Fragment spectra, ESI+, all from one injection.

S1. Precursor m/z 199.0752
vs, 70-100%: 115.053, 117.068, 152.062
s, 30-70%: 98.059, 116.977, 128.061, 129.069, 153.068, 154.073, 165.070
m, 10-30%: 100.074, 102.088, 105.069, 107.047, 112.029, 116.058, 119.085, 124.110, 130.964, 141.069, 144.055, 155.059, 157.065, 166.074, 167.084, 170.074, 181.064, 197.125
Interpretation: Tentative composition C13H11O2+. This scan alone may not settle the call. RT 532 s.

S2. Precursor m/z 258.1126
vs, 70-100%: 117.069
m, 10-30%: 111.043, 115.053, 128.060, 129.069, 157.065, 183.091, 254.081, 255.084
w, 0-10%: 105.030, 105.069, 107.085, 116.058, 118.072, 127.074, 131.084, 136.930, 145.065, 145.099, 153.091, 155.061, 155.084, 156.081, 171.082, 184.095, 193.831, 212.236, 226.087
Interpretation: Neutral losses: C5H7NO3 to 129.069. Candidate ion formulas, none certain: C15H16NO3+ (score 0.42, explains 69%). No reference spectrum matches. RT 518 s.

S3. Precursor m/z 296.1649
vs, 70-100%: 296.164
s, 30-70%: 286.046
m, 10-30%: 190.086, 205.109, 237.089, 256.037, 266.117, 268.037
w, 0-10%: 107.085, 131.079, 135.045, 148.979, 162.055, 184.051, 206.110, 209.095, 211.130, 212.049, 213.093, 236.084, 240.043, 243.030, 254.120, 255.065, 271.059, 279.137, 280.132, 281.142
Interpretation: Probably not a sample metabolite as such: calcium adduct ion, CaC15H28O3+. This scan alone may not settle the call. RT 533 s.

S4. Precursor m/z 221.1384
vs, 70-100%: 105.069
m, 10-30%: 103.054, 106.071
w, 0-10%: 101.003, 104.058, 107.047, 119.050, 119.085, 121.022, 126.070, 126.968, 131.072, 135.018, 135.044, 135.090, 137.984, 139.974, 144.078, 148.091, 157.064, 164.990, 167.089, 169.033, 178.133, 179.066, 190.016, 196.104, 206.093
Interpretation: Candidate ion formulas, none certain: C10H21O5+ (score 0.15, explains 37%). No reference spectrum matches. RT 546 s.

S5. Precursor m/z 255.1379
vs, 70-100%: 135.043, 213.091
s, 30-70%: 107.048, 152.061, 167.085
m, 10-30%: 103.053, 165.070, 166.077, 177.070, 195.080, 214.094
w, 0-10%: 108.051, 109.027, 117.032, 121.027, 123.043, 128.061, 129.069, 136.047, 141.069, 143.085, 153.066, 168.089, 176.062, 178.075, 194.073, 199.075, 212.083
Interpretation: Probably not a sample metabolite as such: calcium adduct ion, CaC14H24Na+. RT 531 s.

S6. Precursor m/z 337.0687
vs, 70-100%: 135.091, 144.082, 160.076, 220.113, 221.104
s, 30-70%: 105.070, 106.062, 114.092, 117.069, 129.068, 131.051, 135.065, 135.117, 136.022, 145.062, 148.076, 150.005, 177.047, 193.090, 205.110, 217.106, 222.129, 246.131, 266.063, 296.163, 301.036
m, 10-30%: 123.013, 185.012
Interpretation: Tentative composition C17H14NaO6+. Another ion of the same compound would help confirm this. Much of the strong signal is not assigned to this ion. RT 536 s.

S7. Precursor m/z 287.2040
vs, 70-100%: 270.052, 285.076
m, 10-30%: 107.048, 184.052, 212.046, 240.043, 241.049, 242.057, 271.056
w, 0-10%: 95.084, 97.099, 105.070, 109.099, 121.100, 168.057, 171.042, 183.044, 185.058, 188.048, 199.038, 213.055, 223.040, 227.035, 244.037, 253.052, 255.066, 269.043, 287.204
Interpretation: Fragments with one fitting formula: 97.099 C7H13+. Formula: undetermined. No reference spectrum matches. RT 523 s.

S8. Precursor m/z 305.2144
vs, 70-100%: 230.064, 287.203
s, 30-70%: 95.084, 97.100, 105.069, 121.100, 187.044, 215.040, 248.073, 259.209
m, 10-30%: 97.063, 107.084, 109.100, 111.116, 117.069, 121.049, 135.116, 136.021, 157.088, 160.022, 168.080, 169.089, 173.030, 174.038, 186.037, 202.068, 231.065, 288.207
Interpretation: Neutral losses: H2O to 287.203, CH2O2 to 259.209. Fragments with one fitting formula: 111.116 C8H15+, 97.100 C7H13+. Formula: undetermined. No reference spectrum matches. RT 524 s.

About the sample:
Sample origin: Photorhabdus or Xenorhabdus
Mass spectrometer: impact
Preparation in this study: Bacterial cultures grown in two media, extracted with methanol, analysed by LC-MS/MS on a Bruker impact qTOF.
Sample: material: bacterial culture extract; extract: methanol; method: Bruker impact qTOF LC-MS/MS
Study: PhotoXeno Thai screen
